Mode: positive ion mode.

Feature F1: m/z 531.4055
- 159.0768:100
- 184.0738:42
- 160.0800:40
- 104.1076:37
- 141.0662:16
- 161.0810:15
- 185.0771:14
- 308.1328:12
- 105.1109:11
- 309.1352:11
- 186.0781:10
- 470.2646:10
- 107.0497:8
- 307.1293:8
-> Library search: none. No formula scored well. Fragments with one fitting formula: 159.0768 C6H11N2O3+, 141.0662 C6H9N2O2+, 107.0497 C7H7O+, 104.1076 C5H14NO+. Possible markers: 104.1076 (choline). tR 3.5 min. Energy setting: 27.5.

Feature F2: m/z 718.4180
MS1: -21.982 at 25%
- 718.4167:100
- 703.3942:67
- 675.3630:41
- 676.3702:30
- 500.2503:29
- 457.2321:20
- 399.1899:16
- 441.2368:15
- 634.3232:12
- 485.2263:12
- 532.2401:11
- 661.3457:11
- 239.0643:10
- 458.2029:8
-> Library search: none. No formula scored well. Neutral losses: C3H6 to 676.3702. tR 4.3 min. Energy setting: 27.5.

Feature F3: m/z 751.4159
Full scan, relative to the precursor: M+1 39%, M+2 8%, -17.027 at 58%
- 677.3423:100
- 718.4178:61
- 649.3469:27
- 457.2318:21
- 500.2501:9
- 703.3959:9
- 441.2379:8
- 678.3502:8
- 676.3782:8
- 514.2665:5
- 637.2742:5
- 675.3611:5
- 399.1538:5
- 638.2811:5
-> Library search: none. Tentative formulas, best first: C35H64N2O13P+ (93% of fragment height). tR 4.5 min. Energy setting: 27.5.

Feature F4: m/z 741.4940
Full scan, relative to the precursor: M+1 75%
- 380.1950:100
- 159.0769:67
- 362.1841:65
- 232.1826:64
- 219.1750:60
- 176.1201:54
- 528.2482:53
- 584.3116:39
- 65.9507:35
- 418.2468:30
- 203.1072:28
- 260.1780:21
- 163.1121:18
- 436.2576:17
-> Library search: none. No formula scored well. Fragments with one fitting formula: 163.1121 C11H15O+, 159.0769 C6H11N2O3+. tR 4.8 min. Energy setting: 27.5.

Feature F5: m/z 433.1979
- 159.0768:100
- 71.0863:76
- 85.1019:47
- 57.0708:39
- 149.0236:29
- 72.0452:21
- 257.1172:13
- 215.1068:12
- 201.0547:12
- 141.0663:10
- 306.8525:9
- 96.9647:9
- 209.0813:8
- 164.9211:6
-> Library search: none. No formula scored well. Fragments with one fitting formula: 159.0768 C6H11N2O3+, 141.0663 C6H9N2O2+, 85.1019 C6H13+. The spectrum may be mixed. tR 6.6 min. Energy setting: 27.5.

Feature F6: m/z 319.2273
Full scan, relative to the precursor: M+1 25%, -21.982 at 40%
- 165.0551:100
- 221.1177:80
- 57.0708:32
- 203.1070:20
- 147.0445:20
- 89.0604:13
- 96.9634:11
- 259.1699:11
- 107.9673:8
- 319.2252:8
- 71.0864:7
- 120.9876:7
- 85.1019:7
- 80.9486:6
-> Tentatively CC(C)OC(=O)C=Cc1cc(C(C)(C)C)c(O)c(C(C)(C)C)c1 or a related isomer (C20H30O3, [M+H]+). (p = 0.50). tR 6.6 min. Energy setting: 27.5.
Peak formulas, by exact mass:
m/z 57.0708 C4H9+
m/z 71.0864 C5H11+
m/z 85.1019 C6H13+
m/z 147.0445 C9H7O2+
m/z 165.0551 C9H9O3+
m/z 203.1070 C13H15O2+
m/z 221.1177 C13H17O3+ (loss of C7H14)
m/z 259.1699 C17H23O2+ (loss of C3H8O)
m/z 319.2252 C20H31O3+ (precursor)
Possible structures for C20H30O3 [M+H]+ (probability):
CC(C)OC(=O)C=Cc1cc(C(C)(C)C)c(O)c(C(C)(C)C)c1 0.41
propyl 3-(3,5-ditert-butyl-4-hydroxyphenyl)prop-2-enoate, CCCOC(=O)C=Cc1cc(C(C)(C)C)c(O)c(C(C)(C)C)c1 0.17
other 0.42

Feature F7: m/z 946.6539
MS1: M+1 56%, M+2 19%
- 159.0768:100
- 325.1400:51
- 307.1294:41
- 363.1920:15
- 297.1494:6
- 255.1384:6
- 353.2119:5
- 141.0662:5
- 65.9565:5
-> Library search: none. No formula scored well. Fragments with one fitting formula: 159.0768 C6H11N2O3+, 141.0662 C6H9N2O2+. tR 6.7 min. Energy setting: 27.5.

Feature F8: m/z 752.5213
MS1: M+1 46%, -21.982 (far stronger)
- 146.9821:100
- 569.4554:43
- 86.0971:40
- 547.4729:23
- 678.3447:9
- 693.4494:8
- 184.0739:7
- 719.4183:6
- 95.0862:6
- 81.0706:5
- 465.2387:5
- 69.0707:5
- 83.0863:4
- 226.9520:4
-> The ion is C40H76NNaO8P+. (p = 0.93). tR 8.7 min. Energy setting: 27.5.
Peak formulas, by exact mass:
m/z 69.0707 C5H9+
m/z 81.0706 C6H9+
m/z 83.0863 C6H11+
m/z 86.0971 C5H12N+
m/z 95.0862 C7H11+
m/z 146.9821 C2H5NaO4P+
m/z 465.2387 C23H39NaO6P+
m/z 693.4494 C37H67NaO8P+ (loss of C3H9N)

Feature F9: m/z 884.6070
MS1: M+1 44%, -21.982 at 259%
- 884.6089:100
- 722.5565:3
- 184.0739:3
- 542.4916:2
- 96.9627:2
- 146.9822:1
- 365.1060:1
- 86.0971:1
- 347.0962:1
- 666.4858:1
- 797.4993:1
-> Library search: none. No formula scored well. Neutral losses: C6H10O5 to 722.5565. Fragments with one fitting formula: 86.0971 C5H12N+. tR 9.8 min. Energy setting: 27.5.

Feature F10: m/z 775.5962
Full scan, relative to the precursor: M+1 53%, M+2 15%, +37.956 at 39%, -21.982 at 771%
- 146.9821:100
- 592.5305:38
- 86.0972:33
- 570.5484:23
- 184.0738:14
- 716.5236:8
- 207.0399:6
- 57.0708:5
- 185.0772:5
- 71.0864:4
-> The ion is C42H84N2O8P+. Another ion of the same compound would help confirm this. (p = 0.93). tR 11.0 min. Energy setting: 27.5.
Peak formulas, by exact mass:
m/z 57.0708 C4H9+
m/z 71.0864 C5H11+
m/z 86.0972 C5H12N+
m/z 184.0738 C5H15NO4P+
m/z 207.0399 C9H7N2O4+
m/z 570.5484 C35H72NO4+
m/z 592.5305 C37H70NO4+
m/z 716.5236 C39H75NO8P+ (loss of C3H9N)

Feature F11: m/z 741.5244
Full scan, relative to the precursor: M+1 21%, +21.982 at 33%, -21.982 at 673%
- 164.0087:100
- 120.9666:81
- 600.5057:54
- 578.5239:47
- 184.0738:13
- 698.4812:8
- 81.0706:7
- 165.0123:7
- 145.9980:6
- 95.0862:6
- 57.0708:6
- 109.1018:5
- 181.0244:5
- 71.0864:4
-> Best ion formula, uncertain: C39H76NNaO8P+. The selected precursor is its M+1 isotope peak. tR 11.5 min. Energy setting: 27.5.

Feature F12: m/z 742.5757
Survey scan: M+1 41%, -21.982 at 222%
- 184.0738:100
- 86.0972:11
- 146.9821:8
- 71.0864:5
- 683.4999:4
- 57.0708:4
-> Likely the lipid PC O-34:3 (C42H80NO7P, [M+H]+). (p = 0.84). tR 12.3 min. Energy setting: 27.5.
Peak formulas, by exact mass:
m/z 57.0708 C4H9+
m/z 71.0864 C5H11+
m/z 86.0972 C5H12N+
m/z 184.0738 C5H15NO4P+

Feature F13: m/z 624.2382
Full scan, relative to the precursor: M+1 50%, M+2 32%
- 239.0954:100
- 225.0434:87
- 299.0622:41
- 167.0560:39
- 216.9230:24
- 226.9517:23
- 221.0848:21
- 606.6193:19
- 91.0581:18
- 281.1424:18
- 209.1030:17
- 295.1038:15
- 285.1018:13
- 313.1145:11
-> Reads as siloxane background ion. (p = 0.95). tR 16.5 min. Energy setting: 27.5.

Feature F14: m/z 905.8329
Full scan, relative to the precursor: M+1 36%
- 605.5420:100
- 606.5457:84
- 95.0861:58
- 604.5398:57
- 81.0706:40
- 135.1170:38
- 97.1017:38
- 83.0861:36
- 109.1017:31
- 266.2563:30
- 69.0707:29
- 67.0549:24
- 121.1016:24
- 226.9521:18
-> The ion is C56H109N2O6+. Another ion of the same compound would help confirm this. (p = 0.92). tR 21.7 min. Energy setting: 27.5.
Peak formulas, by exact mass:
m/z 67.0549 C5H7+
m/z 69.0707 C5H9+
m/z 81.0706 C6H9+
m/z 83.0861 C6H11+
m/z 95.0861 C7H11+
m/z 97.1017 C7H13+
m/z 109.1017 C8H13+
m/z 121.1016 C9H13+
m/z 135.1170 C10H15+
m/z 606.5457 C38H72NO4+

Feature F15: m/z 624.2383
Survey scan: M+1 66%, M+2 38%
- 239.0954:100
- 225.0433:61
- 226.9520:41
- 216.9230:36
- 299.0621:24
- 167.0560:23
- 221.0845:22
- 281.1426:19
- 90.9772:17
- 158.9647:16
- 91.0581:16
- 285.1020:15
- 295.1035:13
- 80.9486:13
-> Reads as siloxane background ion. (p = 0.95). tR 24.2 min. Energy setting: 27.5.

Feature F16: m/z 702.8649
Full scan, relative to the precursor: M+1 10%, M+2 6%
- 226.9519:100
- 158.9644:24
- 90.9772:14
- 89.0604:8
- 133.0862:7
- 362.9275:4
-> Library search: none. No formula scored well. Fragments with one fitting formula: 133.0862 C6H13O3+, 89.0604 C4H9O2+. tR 26.5 min. Energy setting: 27.5.

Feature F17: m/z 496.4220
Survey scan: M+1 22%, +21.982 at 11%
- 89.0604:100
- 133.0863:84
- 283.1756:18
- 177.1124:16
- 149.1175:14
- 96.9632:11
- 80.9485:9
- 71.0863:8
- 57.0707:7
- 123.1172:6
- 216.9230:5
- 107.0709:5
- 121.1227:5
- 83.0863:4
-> Ion C26H58NO7+, likely [M+NH4]+ of C26H54O7; structure open. (p = 0.88). tR 26.7 min. Energy setting: 27.5.
Peak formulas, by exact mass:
m/z 57.0707 C4H9+
m/z 71.0863 C5H11+
m/z 83.0863 C6H11+
m/z 107.0709 C4H11O3+
m/z 123.1172 C9H15+
m/z 149.1175 C7H17O3+
m/z 283.1756 C12H27O7+
Possible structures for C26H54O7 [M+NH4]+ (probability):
3,6,9,12,15,18-Hexaoxadotriacontan-1-ol, CCCCCCCCCCCCCCOCCOCCOCCOCCOCCOCCO 0.30
CCCCCCCCCCCCC(C)OCCOCCOCCOCCOCCOCCO (in silico) 0.05
other 0.65

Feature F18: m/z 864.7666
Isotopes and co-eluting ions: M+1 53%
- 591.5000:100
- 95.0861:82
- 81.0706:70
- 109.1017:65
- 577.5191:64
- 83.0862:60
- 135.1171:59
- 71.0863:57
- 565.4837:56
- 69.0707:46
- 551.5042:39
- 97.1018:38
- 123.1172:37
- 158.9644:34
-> Ion C53H102NO7+, likely [M+NH4]+ of C53H98O7; structure open. (p = 0.89). tR 28.7 min. Energy setting: 27.5.
Peak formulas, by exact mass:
m/z 69.0707 C5H9+
m/z 71.0863 C5H11+
m/z 81.0706 C6H9+
m/z 83.0862 C6H11+
m/z 95.0861 C7H11+
m/z 97.1018 C7H13+
m/z 109.1017 C8H13+
m/z 123.1172 C9H15+
m/z 135.1171 C10H15+
m/z 551.5042 C35H67O4+
m/z 565.4837 C35H65O5+
m/z 577.5191 C37H69O4+
m/z 591.5000 C37H67O5+

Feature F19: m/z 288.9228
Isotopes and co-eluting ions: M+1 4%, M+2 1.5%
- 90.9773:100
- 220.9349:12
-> Reads as inorganic or metal-containing ion. (p = 0.65). tR 33.7 min. Energy setting: 27.5.

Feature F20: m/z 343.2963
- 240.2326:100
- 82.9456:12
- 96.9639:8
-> The ion is C19H39N2O3+. This scan alone may not settle the call. (p = 0.95) The spectrum may be mixed. tR 34.1 min. Energy setting: 27.5.
Peak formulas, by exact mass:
m/z 240.2326 C15H30NO+

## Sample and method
Organism: Homo sapiens
Mass spectrometer: Thermo Q Exactive Orbitrap
Study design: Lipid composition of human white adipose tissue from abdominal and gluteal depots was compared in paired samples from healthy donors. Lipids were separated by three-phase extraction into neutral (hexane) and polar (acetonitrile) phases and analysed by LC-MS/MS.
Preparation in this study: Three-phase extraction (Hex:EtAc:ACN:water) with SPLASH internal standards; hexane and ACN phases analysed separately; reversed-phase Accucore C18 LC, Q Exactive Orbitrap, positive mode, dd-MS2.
Clinical group: healthy
Material: adipose tissue
Extract: acetonitrile phase (polar lipids)
Sample metadata: extraction phase: ACN
Study: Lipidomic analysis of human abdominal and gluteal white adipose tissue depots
